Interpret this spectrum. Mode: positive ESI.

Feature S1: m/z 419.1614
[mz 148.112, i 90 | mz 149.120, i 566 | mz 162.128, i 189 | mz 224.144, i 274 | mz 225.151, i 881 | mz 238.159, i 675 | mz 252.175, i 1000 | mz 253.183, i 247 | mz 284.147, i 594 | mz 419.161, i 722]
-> By mass alone: 162.128 C11H16N+, 148.112 C10H14N+. Tentative formulas, best first: C22H25F2N2O2S+ (98% of fragment height); C22H28FN2OS2+ (98% of fragment height); C19H28N2NaO5S+ (98% of fragment height). Elutes at 10.2 min.

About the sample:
Source given for the study: environmental samples
Instrument: Q Exactive
Material: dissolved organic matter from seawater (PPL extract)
Extract: solid phase extraction (PPL), methanol
Method: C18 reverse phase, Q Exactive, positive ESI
Title: Lab ETNP 2017 and 2018
